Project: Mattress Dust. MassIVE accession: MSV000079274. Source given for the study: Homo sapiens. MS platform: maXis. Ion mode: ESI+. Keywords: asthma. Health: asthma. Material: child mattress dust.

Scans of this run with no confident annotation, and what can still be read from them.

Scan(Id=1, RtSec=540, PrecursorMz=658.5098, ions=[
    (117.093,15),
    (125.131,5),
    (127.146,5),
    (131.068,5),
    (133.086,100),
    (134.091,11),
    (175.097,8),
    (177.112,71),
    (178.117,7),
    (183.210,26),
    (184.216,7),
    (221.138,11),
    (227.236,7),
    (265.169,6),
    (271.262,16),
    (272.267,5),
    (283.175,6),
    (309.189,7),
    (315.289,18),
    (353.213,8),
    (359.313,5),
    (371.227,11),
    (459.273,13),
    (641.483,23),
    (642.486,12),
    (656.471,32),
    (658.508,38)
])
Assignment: [M+NH4]+ of C33H68O11; a weak lead is C13-Alcohol-10-ethoxylate, CCCCCCCCCCCCCOCCOCCOCCOCCOCCOCCOCCOCCOCCOCCO or something close to it. Likely class: Organooxygen compounds.
Candidates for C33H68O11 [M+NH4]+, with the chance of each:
C13-Alcohol-10-ethoxylate, CCCCCCCCCCCCCOCCOCCOCCOCCOCCOCCOCCOCCOCCOCCO 0.41
CC(C)CCCCCCCCCCOCCOCCOCCOCCOCCOCCOCCOCCOCCOCCO 0.04
other 0.55
Peaks:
658.508 = precursor
641.483 = C33H69O11+ (NH3 lost)
371.227 = C16H35O9+
359.313 = C21H43O4+
315.289 = C19H39O3+
309.189 = C14H29O7+
283.175 = C12H27O7+
271.262 = C17H35O2+
227.236 = C15H31O+
221.138 = C10H21O5+
183.210 = C13H27+
177.112 = C8H17O4+
175.097 = C8H15O4+
133.086 = C6H13O3+
127.146 = C9H19+
125.131 = C9H17+
117.093 = C6H13O2+

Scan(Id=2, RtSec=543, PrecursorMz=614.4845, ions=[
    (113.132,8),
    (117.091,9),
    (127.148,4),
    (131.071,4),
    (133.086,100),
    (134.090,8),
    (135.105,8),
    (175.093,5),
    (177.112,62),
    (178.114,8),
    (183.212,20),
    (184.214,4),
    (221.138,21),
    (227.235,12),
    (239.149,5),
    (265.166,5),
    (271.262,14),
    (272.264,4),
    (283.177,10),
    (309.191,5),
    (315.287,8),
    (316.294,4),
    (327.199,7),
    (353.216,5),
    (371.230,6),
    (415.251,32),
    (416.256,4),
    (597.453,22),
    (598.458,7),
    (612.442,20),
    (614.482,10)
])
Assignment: Likely formula C31H64O10 ([M+NH4]+, ion C31H68NO10+). Likely class: Organooxygen compounds.
Candidates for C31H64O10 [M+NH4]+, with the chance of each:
CCCCCCCCCCCCCOCCOCCOCCOCCOCCOCCOCCOCCOCCO 0.36
CC(C)CCCCCCCCCCOCCOCCOCCOCCOCCOCCOCCOCCOCCO 0.06
CCCCCCCCCCC(C)COCCOCCOCCOCCOCCOCCOCCOCCOCCO 0.04
other 0.54
Peaks:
614.482 = precursor
597.453 = C31H65O10+ (NH3 lost)
415.251 = C18H39O10+ (C13H29N lost)
371.230 = C16H35O9+
315.287 = C19H39O3+
309.191 = C14H29O7+
283.177 = C12H27O7+
271.262 = C17H35O2+
265.166 = C12H25O6+
239.149 = C10H23O6+
227.235 = C15H31O+
221.138 = C10H21O5+
183.212 = C13H27+
177.112 = C8H17O4+
133.086 = C6H13O3+
131.071 = C6H11O3+
117.091 = C6H13O2+
113.132 = C8H17+

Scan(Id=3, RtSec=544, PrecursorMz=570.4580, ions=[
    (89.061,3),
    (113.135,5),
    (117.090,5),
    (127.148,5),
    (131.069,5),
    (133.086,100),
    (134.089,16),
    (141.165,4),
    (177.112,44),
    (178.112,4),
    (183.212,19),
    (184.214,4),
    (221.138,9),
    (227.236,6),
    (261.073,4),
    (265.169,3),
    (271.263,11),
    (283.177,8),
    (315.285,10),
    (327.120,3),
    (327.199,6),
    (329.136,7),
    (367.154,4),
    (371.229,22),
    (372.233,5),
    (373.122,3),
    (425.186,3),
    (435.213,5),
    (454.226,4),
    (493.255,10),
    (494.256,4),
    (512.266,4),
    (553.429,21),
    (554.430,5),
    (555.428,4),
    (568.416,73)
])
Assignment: Likely formula C29H60O9 ([M+NH4]+, ion C29H64NO9+). Likely class: Organooxygen compounds.
Candidates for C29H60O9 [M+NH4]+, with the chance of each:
CCCCCCCCCCCCCOCCOCCOCCOCCOCCOCCOCCOCCO 0.19
CC(C)CCCCCCCCCCOCCOCCOCCOCCOCCOCCOCCOCCO 0.05
other 0.76
Peaks:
553.429 = C29H61O9+ (NH3 lost)
371.229 = C16H35O9+ (C13H29N lost)
327.199 = C14H31O8+
283.177 = C12H27O7+
271.263 = C17H35O2+
227.236 = C15H31O+
221.138 = C10H21O5+
183.212 = C13H27+
177.112 = C8H17O4+
141.165 = C10H21+
133.086 = C6H13O3+
131.069 = C6H11O3+
127.148 = C9H19+
117.090 = C6H13O2+

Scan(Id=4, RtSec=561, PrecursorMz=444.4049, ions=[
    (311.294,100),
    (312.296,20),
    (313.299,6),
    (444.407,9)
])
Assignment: Ion formula probably C26H54NO4+.
Candidates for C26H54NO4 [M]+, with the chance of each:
CCCCCCCCCCCCCCCCCC(=O)OCC[N+](C)(C)CCOCCO (in silico) 0.11
other 0.89
Peaks:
444.407 = precursor
311.294 = C20H39O2+ (C6H15NO2 lost)

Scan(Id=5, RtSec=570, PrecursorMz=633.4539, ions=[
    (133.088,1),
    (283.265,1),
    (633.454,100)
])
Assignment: Ion formula probably C32H66NaO10+. This ion alone may not settle the call.
Peaks:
633.454 = precursor
283.265 = C18H35O2+
133.088 = C6H13O3+

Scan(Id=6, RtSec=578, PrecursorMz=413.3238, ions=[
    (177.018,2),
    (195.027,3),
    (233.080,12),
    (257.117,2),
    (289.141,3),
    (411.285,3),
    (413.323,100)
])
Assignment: Ion formula C22H46NaO5+; adduct and structure open. This ion alone may not settle the call.

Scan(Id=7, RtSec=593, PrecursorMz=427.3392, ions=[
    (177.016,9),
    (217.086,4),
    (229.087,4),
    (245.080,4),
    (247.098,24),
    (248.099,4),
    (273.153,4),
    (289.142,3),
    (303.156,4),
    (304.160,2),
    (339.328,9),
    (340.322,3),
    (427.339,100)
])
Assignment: Ion formula C23H48NaO5+; adduct and structure open. This ion alone may not settle the call.

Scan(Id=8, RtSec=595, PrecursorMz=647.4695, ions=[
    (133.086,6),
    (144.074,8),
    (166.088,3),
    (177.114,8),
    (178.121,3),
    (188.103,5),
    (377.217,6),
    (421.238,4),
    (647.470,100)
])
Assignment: Likely formula C33H68O10 ([M+Na]+, ion C33H68NaO10+).
Candidates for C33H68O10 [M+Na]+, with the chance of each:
CCCCCCCCCCCCCCCOCCOCCOCCOCCOCCOCCOCCOCCOCCO 0.39
CCCCCCCCCCCCCOCCOCCOCCOCCOCCOCCOCCOCCOCCOCC 0.12
CCCCCCCCCCCCOCC(C)OCC(C)OCC(C)OCCOCCOCCOCCOCCOCCO 0.05
other 0.44
Peaks:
647.470 = precursor
421.238 = C18H38NaO9+
377.217 = C16H34NaO8+
133.086 = C6H13O3+

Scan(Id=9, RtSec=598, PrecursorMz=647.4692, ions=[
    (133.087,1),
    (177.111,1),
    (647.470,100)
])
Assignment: Likely formula C33H68O10 ([M+Na]+, ion C33H68NaO10+). A better scan would help confirm this.
Candidates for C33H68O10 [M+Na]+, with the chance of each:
CCCCCCCCCCCCCCCOCCOCCOCCOCCOCCOCCOCCOCCOCCO 0.17
CCCCCCCCCCCCOCC(C)OCC(C)OCC(C)OCCOCCOCCOCCOCCOCCO 0.07
CCCCCCCCCCCCCOCCOCCOCCOCCOCCOCCOCCOCCOCCOCC 0.06
other 0.70
Peaks:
647.470 = precursor
177.111 = C8H17O4+
133.087 = C6H13O3+

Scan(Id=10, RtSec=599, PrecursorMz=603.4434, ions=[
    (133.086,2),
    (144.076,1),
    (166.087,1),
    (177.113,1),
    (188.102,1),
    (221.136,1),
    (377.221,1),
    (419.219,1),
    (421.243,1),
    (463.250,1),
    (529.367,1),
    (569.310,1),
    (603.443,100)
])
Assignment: Likely formula C31H64O9 ([M+Na]+, ion C31H64NaO9+). A better scan would help confirm this.
Candidates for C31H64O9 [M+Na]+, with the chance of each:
CCCCCCCCCCCCCOCCOCCOCCOCCOCCOCCOCCOCCOCC 0.12
CCCCCCCCCCCCCCCOCCOCCOCCOCCOCCOCCOCCOCCO 0.04
CCCCCCCCCCCCOCC(C)OCC(C)OCC(C)OCCOCCOCCOCCOCCO 0.03
other 0.81
Peaks:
603.443 = precursor
529.367 = C27H54NaO8+ (C4H10O lost)
421.243 = C18H38NaO9+ (C13H26 lost)

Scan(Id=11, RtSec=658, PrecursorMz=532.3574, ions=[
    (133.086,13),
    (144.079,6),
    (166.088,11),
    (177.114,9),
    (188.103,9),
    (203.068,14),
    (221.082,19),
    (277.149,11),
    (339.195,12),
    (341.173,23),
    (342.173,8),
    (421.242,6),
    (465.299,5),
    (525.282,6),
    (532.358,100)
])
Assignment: Candidate ion formulas, none certain: C31H51NO4P+ (score 0.54, explains 95%). The first would be C31H50NO4P as [M+H]+. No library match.

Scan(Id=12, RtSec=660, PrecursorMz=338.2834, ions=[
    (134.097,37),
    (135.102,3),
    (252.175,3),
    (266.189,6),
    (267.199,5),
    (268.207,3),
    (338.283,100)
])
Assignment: Likely CC(C)(C)CC(C)(C)c1ccc(Nc2ccc(C(C)(C)C)cc2)cc1 (C24H35N, [M+H]+). Likely class: Benzene and substituted derivatives.
Candidates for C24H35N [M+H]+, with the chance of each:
CC(C)(C)CC(C)(C)c1ccc(Nc2ccc(C(C)(C)C)cc2)cc1 0.75
other 0.25
Peaks:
338.283 = precursor
268.207 = C19H26N+ (*C(C)(C)c1ccc(Nc2ccc(C(C)(C)C)cc2)cc1)
266.189 = C19H24N+ (*C(C)(C)c1ccc(Nc2ccc(C(C)(C)C)cc2)cc1)
252.175 = C18H22N+ (C6H14 lost)
134.097 = C9H12N+

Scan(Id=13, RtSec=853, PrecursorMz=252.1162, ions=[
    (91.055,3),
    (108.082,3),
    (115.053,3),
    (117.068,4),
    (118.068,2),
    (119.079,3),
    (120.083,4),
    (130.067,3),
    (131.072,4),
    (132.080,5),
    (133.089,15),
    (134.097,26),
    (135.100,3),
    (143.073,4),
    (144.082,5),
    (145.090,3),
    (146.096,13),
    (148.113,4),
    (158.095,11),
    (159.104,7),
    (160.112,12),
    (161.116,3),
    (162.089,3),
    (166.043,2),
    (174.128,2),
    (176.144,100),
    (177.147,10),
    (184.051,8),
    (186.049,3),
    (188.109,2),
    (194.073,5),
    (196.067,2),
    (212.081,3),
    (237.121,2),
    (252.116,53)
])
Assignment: Candidate ion formulas, none certain: C12H18N3OS+ (score 0.38, explains 84%); C14H19ClNO+ (score 0.10, explains 85%). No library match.

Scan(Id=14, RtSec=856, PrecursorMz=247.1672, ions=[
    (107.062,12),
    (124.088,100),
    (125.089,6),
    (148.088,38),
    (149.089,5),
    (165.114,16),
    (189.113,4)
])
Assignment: Ion formula probably C12H19N6+.
Peaks:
189.113 = C10H13N4+ (C2H6N2 lost)
165.114 = C8H13N4+ (C4H6N2 lost)
148.088 = C8H10N3+ (C4H9N3 lost)
124.088 = C6H10N3+ (C6H9N3 lost)
107.062 = C6H7N2+ (C6H12N4 lost)
